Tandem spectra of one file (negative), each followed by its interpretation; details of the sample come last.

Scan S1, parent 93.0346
65.040 64 "C5H5- loss of CO"
75.024 6
93.035 999 "precursor"
-> [M-H]- of C6H6O, probably Phenol, Oc1ccccc1. Likely class: Phenols. Collision energy 30.
Chance of each structure for C6H6O [M-H]-: Phenol, Oc1ccccc1 0.77; 3-methylidenecyclopenta-1,4-dien-1-ol, C=C1C=CC(O)=C1 0.03; not listed 0.20

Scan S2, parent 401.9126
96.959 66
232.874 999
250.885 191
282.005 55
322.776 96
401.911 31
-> Reads as inorganic or metal-containing ion. Collision energy 25.

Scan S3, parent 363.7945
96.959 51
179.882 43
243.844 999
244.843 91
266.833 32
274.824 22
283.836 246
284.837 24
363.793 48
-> Reads as inorganic or metal-containing ion. Collision energy 30.

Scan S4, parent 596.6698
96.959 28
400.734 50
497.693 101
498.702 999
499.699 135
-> Reads as inorganic or metal-containing ion. A better scan would help confirm this. Collision energy 10.

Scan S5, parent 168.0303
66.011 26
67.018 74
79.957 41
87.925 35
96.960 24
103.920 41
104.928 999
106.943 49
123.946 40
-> The ion is C7H6NO4-. Some main peaks are unassigned, so the spectrum may be mixed. Collision energy 50.

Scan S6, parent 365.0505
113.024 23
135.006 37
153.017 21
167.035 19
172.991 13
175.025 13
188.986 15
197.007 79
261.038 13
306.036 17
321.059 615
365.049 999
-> Precursor loses CO2 to 321.059. Tentative formulas, best first: C10H14N4O9P- (score 0.31, explains 94%). Collision energy 20.

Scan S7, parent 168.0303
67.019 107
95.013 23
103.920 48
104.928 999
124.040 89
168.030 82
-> The ion is C7H6NO4-. Some main peaks are unassigned, so the spectrum may be mixed. Collision energy 25.

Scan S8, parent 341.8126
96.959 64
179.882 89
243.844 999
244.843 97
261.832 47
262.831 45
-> Reads as inorganic or metal-containing ion. Collision energy 30.

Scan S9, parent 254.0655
88.040 7 "C3H6NO2- loss of C6H7NaO4"
144.030 49 "C5H6NO4- loss of C4H7NaO2"
145.062 7
146.065 6
166.012 62 "C5H5NNaO4- loss of C4H8O2"
218.104 71
236.054 117 "C9H11NNaO5- loss of H2O"
254.065 999 "precursor"
-> Ion C9H13NNaO6-, likely [M-H+HCOONa]- of C8H13NO4; structure open. This ion alone may not settle the call. Collision energy 15.

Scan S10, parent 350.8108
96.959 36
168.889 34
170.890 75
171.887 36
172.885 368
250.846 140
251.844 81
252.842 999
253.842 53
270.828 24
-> Reads as inorganic or metal-containing ion. Collision energy 30.

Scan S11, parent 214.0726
142.051 999 "C6H8NO3- loss of C3H4O2"
186.077 28
214.072 20 "precursor"
-> Ion C9H12NO5-, likely [M-H]- of C9H13NO5; structure open. Collision energy 25.

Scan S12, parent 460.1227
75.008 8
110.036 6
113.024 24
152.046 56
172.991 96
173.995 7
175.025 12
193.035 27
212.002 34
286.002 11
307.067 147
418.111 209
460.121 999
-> Precursor loses C2H2O to 418.111. By mass alone: 113.024 C5H5O3-. Tentative formulas, best first: C18H26N3O7S2- (score 0.16, explains 100%). Collision energy 20.

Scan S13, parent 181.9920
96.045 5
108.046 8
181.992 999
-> The ion is C7H4NO3S-. A better scan would help confirm this. Collision energy 15.

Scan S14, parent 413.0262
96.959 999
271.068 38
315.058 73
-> Tentative formulas, best first: C12H18N2O8PS2- (score 0.38, explains 100%). Collision energy 20.

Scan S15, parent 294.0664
106.981 7 "C2H3O3S- loss of C8H13NO4"
124.007 12 "C2H6NO3S- loss of C8H10O4"
214.080 9
294.065 999 "precursor"
-> Best ion formula, uncertain: C10H16NO7S-. Collision energy 25.

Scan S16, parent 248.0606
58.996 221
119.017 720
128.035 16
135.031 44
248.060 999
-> Precursor loses C5H7NO3 to 119.017. Tentative formulas, best first: C9H14NO5S- (score 0.86, explains 85%). If right, neutral C9H15NO5S, [M-H]-. Under C9H14NO5S-: peaks explained: 135.031 C4H7O5-, 119.017 C4H7O2S-, 58.996 C2H3S-. Collision energy 10.

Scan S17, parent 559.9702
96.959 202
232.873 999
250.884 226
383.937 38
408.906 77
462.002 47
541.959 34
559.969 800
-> Reads as inorganic or metal-containing ion. Collision energy 20.

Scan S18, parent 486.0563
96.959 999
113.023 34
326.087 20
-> Reads as inorganic or metal-containing ion. Collision energy 25.

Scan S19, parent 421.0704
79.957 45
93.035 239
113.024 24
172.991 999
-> Tentative formulas, best first: C18H17N2O8S- (score 0.22, explains 94%). Collision energy 40.

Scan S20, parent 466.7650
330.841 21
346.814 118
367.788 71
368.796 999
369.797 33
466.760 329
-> Reads as inorganic or metal-containing ion. Collision energy 10.

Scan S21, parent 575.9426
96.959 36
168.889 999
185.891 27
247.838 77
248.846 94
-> Reads as inorganic or metal-containing ion. A better scan would help confirm this. Collision energy 50.

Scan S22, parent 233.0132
153.019 22 "C7H5O4- loss of CH4O2S"
153.056 31 "C8H9O3- loss of SO3"
215.076 8
233.013 999 "precursor"
-> Ion C8H9O6S-, likely [M-H]- of C8H10O6S; structure open. Likely class: Organic sulfuric acids and derivatives. Collision energy 10.
Chance of each structure for C8H10O6S [M-H]-: Hydroxytyrosol 3'-sulfate, O=S(=O)(O)Oc1cc(CCO)ccc1O 0.13; Hydroxy Tyrosol 4-Sulfate, O=S(=O)(O)Oc1ccc(CCO)cc1O 0.07; not listed 0.80

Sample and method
Study organism: Homo sapiens
Project: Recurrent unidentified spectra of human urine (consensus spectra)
